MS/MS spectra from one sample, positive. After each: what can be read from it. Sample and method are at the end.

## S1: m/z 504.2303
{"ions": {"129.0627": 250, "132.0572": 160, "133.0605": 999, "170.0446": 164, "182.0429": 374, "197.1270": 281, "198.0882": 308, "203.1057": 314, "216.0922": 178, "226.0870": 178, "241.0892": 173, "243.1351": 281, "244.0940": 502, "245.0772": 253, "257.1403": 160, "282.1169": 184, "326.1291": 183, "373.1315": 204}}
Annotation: Formula: undetermined. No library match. Eluted at 78 s.

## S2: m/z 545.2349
{"ions": {"97.0881": 175, "125.0716": [782, "C6H9N2O+"], "130.0693": 172, "147.0746": 259, "159.0922": [514, "C10H11N2+"], "169.0590": 174, "170.0566": [252, "C6H8N3O3+"], "215.1405": [153, "C10H19N2O3+"], "256.1444": [900, "C15H18N3O+"], "257.1630": 181, "262.0965": 187, "283.1062": 999, "284.1409": [787, "C16H18N3O2+"], "286.0909": 350, "341.1630": 164, "399.1720": 314, "408.1911": 166, "431.1572": [193, "C20H23N4O7+"]}}
Annotation: Likely formula C25H32N6O8 ([M+H]+, ion C25H33N6O8+). A better scan would help confirm this. Eluted at 86 s.
Ranked candidates for C25H32N6O8 [M+H]+: NC(=O)CCC(NC(=O)C(CC(=O)O)NC(=O)C(Cc1c[nH]c2ccccc12)NC(=O)C1CCCN1)C(=O)O (in silico): 0.07; NC(=O)CC(NC(=O)C(CCC(=O)O)NC(=O)C(Cc1c[nH]c2ccccc12)NC(=O)C1CCCN1)C(=O)O (in silico): 0.03; other: 0.90

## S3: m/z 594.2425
{"ions": {"107.0359": [230, "C4H3N4+"], "138.0553": [999, "C7H8NO2+"], "138.0938": 205, "155.0794": 251, "173.1250": 222, "201.1183": 297, "209.0949": 207, "219.0796": 763, "233.1322": 193, "259.0763": 208, "292.1216": 186, "317.0837": 201, "335.0440": [232, "C12H15O9S+"], "392.1101": 222, "399.1528": 190, "400.1566": 193, "530.2368": 200, "594.2439": [461, "C23H40N5O11S+ (precursor)"]}}
Annotation: Likely formula C23H39N5O11S ([M+H]+, ion C23H40N5O11S+). A better scan would help confirm this. Eluted at 88 s.

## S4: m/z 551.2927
{"ions": {"110.0723": [542, "C5H8N3+"], "130.0660": [131, "C9H8N+"], "155.0959": 637, "186.0918": [167, "C12H12NO+"], "231.0954": 216, "249.0942": [269, "C6H13N6O5+"], "266.1259": 999, "288.1192": 120, "299.1720": 278, "305.1333": 173, "323.1455": [357, "C13H19N6O4+"], "324.1501": 152, "373.0873": 111, "401.1926": 183, "408.2350": 464, "436.2299": 169, "437.2371": [211, "C21H33N4O6+"], "551.2904": [119, "C24H39N8O7+ (precursor)"]}}
Annotation: Likely formula C24H38N8O7 ([M+H]+, ion C24H39N8O7+). A better scan would help confirm this. Eluted at 95 s.
Ranked candidates for C24H38N8O7 [M+H]+: CCC(C)C(NC(=O)CNC(=O)C(CCC(N)=O)NC(=O)C(N)Cc1cnc[nH]1)C(=O)N1CCCC1C(=O)O (in silico): 0.06; CC(C)CC(NC(=O)CNC(=O)C(CCC(N)=O)NC(=O)C(N)Cc1cnc[nH]1)C(=O)N1CCCC1C(=O)O (in silico): 0.04; other: 0.90

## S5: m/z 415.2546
{"ions": {"110.0670": 152, "131.1167": [135, "C6H15N2O+"], "144.0764": [176, "C5H10N3O2+"], "147.0827": 152, "159.0910": [487, "C10H11N2+"], "170.0599": [220, "C11H8NO+"], "170.1283": [155, "C8H16N3O+"], "170.1425": 149, "183.1190": 141, "183.1500": [999, "C10H19N2O+"], "184.1538": 142, "211.1450": [637, "C11H19N2O2+"], "219.1400": [285, "C14H19O2+"], "230.1582": 138, "245.1254": [134, "C9H17N4O4+"], "256.1427": 295, "303.1001": 242, "316.1863": [548, "C14H26N3O5+"]}}
Annotation: Best ion formula, uncertain: C19H35N4O6+. Eluted at 97 s.

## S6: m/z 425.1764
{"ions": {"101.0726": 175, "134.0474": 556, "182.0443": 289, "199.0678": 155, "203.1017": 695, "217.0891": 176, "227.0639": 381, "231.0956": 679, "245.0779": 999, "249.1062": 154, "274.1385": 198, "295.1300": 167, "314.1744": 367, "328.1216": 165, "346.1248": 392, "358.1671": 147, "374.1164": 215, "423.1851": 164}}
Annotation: Neutral losses: C12H20O10 to 101.0726. Formula: undetermined. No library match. Eluted at 102 s.

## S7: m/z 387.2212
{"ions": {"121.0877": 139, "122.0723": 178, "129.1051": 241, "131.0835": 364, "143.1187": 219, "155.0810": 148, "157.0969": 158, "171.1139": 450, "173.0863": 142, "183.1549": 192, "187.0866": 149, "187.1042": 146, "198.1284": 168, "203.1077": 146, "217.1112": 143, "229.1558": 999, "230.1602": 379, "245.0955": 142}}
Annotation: Formula: undetermined. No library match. Eluted at 103 s.

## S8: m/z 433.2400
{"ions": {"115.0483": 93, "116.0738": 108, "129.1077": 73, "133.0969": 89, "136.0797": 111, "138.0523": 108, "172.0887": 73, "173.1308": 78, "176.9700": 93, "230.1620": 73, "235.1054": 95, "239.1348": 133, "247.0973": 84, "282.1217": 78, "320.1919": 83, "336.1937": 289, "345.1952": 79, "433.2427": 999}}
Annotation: Neutral losses: C8H13NO5 to 230.1620. Formula: undetermined. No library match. Eluted at 119 s.

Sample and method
Sample origin: Vibrio mediterranei
Acquired on: maXis
Run details: treatment: monoculture; material: bacterial culture; setting: 28 °C; method: C18 reversed phase, ESI positive, maXis Q-TOF
Project: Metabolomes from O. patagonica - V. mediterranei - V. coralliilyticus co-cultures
